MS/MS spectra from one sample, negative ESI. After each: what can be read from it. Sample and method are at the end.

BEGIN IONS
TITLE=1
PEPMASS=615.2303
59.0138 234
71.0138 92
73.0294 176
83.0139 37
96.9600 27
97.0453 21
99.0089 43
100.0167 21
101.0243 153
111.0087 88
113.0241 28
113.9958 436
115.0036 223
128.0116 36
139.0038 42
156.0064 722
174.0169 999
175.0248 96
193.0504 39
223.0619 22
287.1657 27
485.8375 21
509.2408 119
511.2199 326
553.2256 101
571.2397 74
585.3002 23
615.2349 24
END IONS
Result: Best ion formula, uncertain: C28H39O15-. Estimated probability 0.77. Collision energy 27.5.
Peaks: 615.2349: C28H39O15- (precursor); 571.2397: C27H39O13- (CO2 lost); 511.2199: C25H35O11-; 509.2408: C26H37O10-; 175.0248: C6H7O6-; 174.0169: C6H6O6-•; 156.0064: C6H4O5-•; 115.0036: C4H3O4-; 113.9958: C4H2O4-•; 111.0087: C5H3O3-; 101.0243: C4H5O3-; 99.0089: C4H3O3-; 73.0294: C3H5O2-; 71.0138: C3H3O2-; 59.0138: C2H3O2-

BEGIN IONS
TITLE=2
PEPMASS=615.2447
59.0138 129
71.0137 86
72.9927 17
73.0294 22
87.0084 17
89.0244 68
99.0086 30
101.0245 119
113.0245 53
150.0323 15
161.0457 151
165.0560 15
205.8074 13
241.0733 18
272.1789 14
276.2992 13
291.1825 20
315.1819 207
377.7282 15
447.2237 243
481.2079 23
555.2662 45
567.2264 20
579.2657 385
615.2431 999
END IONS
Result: Fragments with one fitting formula: 161.0457 C6H9O5-, 113.0245 C5H5O3-, 101.0245 C4H5O3-, 99.0086 C4H3O3-, 89.0244 C3H5O3-, 73.0294 C3H5O2-, 71.0137 C3H3O2-, 59.0138 C2H3O2-. Often a marker: 161.0457 (hexose fragment), 89.0244 (lactate); isomers are possible. Collision energy 27.5.

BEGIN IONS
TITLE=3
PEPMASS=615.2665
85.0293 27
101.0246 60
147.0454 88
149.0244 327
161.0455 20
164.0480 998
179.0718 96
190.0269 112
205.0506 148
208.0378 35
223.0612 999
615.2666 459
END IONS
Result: Best ion formula, uncertain: C29H43O14-. Estimated probability 0.81. Collision energy 27.5.
Peaks: 615.2666: C29H43O14- (precursor); 223.0612: C11H11O5-; 205.0506: C11H9O4-; 190.0269: C10H6O4-•; 179.0718: C10H11O3-; 164.0480: C9H8O3-•; 149.0244: C8H5O3-; 147.0454: C9H7O2-; 101.0246: C4H5O3-

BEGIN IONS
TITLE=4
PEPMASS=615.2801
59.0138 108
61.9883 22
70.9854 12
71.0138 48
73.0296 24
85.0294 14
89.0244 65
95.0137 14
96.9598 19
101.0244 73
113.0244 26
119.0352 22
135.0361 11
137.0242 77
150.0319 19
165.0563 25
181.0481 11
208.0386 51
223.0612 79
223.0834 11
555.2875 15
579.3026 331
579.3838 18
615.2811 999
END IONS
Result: Best ion formula, uncertain: C27H48ClO13-. Estimated probability 0.65. Collision energy 27.5.
Peaks: 615.2811: C27H48ClO13- (precursor); 579.3026: C27H47O13- (HCl lost); 223.0612: C11H11O5-; 208.0386: C10H8O5-•; 165.0563: C9H9O3-; 137.0242: C7H5O3-; 119.0352: C4H7O4-; 113.0244: C5H5O3-; 101.0244: C4H5O3-; 95.0137: C5H3O2-; 89.0244: C3H5O3-; 85.0294: C4H5O2-; 73.0296: C3H5O2-; 71.0138: C3H3O2-; 59.0138: C2H3O2-
Chance of each structure for C27H48O13 [M+Cl]-: CC(C)C1CCC2(C)C(CCC2(O)COC2OC(CO)C(O)C(O)C2O)C1COC1OC(CO)C(O)C(O)C1O (0.10); other (0.90)

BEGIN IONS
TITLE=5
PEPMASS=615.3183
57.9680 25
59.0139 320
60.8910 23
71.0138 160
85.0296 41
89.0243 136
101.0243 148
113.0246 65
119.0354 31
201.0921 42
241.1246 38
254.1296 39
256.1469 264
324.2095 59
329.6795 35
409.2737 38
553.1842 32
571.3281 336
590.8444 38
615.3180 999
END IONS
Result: Best ion formula, uncertain: C34H47O10-. Estimated probability 0.81. Collision energy 27.5.
Peaks: 615.3180: C34H47O10- (precursor); 571.3281: C33H47O8- (CO2 lost); 409.2737: C27H37O3-; 324.2095: C22H28O2-•; 256.1469: C17H20O2-•; 241.1246: C16H17O2-; 201.0921: C13H13O2-; 119.0354: C4H7O4-; 113.0246: C5H5O3-; 101.0243: C4H5O3-; 89.0243: C3H5O3-; 85.0296: C4H5O2-; 71.0138: C3H3O2-; 59.0139: C2H3O2-

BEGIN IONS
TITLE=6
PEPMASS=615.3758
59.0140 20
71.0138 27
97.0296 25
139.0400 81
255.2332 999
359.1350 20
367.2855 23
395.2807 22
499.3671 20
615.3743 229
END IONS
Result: Best ion formula, uncertain: C32H55O11-. Estimated probability 0.81. Collision energy 27.5.
Peaks: 615.3743: C32H55O11- (precursor); 255.2332: C16H31O2-; 139.0400: C7H7O3-

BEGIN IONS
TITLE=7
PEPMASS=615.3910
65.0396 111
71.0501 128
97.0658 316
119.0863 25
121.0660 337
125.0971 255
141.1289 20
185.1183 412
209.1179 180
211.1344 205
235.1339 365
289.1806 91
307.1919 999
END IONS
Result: Possibly a dimer of the ion at 307.1919. Formula candidates: C36H55O8-, score 0.88. The first would be C36H56O8 as [M-H]-. Under C36H55O8-: fragment formulas: 307.1919 C18H27O4-, 289.1806 C18H25O3-, 235.1339 C14H19O3-, 211.1344 C12H19O3-, 209.1179 C12H17O3-, 185.1183 C10H17O3-, 125.0971 C8H13O-, 121.0660 C8H9O-, 97.0658 C6H9O-, 71.0501 C4H7O-, 65.0396 C5H5-. Collision energy 27.5.

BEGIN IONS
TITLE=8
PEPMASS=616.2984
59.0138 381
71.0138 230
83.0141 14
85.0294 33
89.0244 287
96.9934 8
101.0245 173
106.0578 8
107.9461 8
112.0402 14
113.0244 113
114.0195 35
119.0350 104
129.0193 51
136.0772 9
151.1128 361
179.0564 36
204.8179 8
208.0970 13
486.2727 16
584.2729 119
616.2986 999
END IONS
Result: Precursor loses CH4O to 584.2729. Formula candidates: C29H46NO13-, score 0.83. Under C29H46NO13-: assigned ions: 584.2729 C28H42NO12-, 486.2727 C24H40NO9-, 179.0564 C6H11O6-, 151.1128 C10H15O-, 129.0193 C5H5O4-, 119.0350 C4H7O4-, 114.0195 C4H4NO3-, 113.0244 C5H5O3-, 101.0245 C4H5O3-, 89.0244 C3H5O3-, 85.0294 C4H5O2-, 71.0138 C3H3O2-, 59.0138 C2H3O2-. Collision energy 27.5.

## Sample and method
Organism listed for the study: Coptis chinensis
MS platform: Q Exactive
Title: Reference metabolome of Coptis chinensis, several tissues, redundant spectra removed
